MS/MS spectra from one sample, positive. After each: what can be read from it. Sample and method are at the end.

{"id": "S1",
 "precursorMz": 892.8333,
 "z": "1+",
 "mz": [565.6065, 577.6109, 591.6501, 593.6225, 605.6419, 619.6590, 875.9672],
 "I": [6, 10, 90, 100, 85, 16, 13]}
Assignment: Composition C56H110NO6+; not identified further. A better scan would help confirm this. Eluted at 29.1 min.

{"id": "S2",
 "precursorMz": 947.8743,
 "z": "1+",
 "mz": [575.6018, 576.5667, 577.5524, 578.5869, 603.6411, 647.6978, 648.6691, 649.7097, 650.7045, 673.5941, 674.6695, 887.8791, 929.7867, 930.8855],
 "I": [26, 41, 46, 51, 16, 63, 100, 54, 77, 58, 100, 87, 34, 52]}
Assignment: Ion formula probably C59H115N2O6+. This ion alone may not settle the call. Eluted at 29.7 min.

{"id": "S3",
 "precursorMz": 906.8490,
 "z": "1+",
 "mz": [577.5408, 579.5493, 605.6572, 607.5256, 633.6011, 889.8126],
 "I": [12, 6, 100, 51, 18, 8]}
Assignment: Ion formula probably C57H112NO6+. Eluted at 29.6 min.

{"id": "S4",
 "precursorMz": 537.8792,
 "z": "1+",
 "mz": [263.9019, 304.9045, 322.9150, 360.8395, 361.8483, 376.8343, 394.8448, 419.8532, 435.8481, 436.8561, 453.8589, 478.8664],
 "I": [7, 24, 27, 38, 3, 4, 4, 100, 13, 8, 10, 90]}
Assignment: Likely inorganic or metal-containing ion. (p = 0.80). Eluted at 29.2 min.

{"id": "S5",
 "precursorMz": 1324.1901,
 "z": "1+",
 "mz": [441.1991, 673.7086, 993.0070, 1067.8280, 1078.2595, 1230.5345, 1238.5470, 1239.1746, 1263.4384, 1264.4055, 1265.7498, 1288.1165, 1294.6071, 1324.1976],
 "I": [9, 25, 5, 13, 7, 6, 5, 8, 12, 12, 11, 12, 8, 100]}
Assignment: Composition C90H156NaO4+; not identified further. This ion alone may not settle the call. Eluted at 29.6 min.

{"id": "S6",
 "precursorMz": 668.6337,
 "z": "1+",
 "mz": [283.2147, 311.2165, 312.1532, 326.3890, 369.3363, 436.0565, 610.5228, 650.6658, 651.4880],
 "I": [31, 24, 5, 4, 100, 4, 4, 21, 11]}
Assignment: Ion formula probably C45H82NO2+. Eluted at 29.4 min.

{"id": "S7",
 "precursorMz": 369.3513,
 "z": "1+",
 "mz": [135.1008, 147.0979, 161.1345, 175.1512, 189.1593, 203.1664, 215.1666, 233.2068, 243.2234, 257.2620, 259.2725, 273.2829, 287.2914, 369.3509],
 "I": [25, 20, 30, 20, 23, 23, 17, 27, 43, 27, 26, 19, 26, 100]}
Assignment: Ion formula probably C27H45+. A better scan would help confirm this. Much of the strong signal is not assigned to this ion. Eluted at 29.5 min.

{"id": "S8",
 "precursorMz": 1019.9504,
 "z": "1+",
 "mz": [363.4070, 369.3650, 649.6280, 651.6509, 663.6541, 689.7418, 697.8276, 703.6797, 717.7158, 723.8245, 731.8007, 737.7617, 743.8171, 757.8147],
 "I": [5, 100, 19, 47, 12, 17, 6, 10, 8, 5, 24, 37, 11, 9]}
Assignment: Ion formula probably C72H123O2+. A better scan would help confirm this. Much of the strong signal is not assigned to this ion. Eluted at 29.6 min.

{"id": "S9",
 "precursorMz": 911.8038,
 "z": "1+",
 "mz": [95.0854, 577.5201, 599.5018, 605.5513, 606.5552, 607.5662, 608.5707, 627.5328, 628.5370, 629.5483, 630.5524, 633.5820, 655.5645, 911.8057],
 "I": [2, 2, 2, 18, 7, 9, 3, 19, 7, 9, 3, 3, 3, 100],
 "annotation": ["C7H11+", "C37H69O4+", "C37H68NaO4+", "C39H73O4+", "", "", "", "C39H72NaO4+", "", "", "", "", "C41H76NaO4+", "C57H108NaO6+ (precursor)"]}
Assignment: Likely formula C57H108O6 ([M+Na]+, ion C57H108NaO6+). (p = 0.87). Eluted at 29.6 min.

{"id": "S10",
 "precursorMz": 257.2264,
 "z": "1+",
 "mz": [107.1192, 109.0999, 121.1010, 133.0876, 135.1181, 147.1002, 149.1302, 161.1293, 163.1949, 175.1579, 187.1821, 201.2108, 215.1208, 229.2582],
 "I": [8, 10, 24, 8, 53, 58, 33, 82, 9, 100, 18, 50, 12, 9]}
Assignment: Composition C19H29+; not identified further. A better scan would help confirm this. Much of the strong signal is not assigned to this ion. Eluted at 29.5 min.

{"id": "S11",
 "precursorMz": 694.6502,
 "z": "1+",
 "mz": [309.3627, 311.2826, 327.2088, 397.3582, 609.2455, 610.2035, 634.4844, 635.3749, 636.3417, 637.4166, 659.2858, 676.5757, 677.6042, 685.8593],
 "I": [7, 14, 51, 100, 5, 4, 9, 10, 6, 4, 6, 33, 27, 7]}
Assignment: Ion formula probably C47H84NO2+. A better scan would help confirm this. Eluted at 29.3 min.

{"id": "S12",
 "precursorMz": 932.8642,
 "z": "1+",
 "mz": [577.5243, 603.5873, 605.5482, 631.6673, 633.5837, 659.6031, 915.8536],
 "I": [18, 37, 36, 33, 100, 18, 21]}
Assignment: Likely formula C59H110O6 ([M+NH4]+, ion C59H114NO6+). Eluted at 29.6 min.

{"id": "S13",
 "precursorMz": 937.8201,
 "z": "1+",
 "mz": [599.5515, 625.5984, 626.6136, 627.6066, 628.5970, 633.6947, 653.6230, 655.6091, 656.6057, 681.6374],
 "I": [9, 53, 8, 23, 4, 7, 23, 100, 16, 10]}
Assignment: Composition C59H110NaO6+; not identified further. A better scan would help confirm this. Eluted at 29.6 min.

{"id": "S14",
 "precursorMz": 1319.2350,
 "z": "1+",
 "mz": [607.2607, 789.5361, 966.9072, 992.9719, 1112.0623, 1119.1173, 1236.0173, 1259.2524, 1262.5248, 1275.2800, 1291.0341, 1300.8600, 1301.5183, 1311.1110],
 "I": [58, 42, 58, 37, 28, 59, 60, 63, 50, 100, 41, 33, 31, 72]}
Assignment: Ion formula probably C90H160NO4+. This ion alone may not settle the call. Eluted at 29.4 min.

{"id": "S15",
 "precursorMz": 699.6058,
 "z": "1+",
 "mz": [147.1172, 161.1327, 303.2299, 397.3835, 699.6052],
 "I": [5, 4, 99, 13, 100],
 "annotation": ["C11H15+", "C12H17+", "C18H32NaO2+", "C29H49+", "C47H80NaO2+ (precursor)"]}
Assignment: [M+Na]+ of C47H80O2; probably SE 29:1/18:2, CCCCCC=CCC=CCCCCCCCC(=O)OC1CCC2(C)C(=CCC3C2CCC2(C)C(C(C)CCC(CC)C(C)C)CCC32)C1 or a near isomer. (p = 0.79). Eluted at 29.2 min.
Candidates for C47H80O2 [M+Na]+, with the chance of each: SE 29:1/18:2, CCCCCC=CCC=CCCCCCCCC(=O)OC1CCC2(C)C(=CCC3C2CCC2(C)C(C(C)CCC(CC)C(C)C)CCC32)C1, p=0.79; none of these, p=0.21

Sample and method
Instrument: LTQ Velos ETD
Preparation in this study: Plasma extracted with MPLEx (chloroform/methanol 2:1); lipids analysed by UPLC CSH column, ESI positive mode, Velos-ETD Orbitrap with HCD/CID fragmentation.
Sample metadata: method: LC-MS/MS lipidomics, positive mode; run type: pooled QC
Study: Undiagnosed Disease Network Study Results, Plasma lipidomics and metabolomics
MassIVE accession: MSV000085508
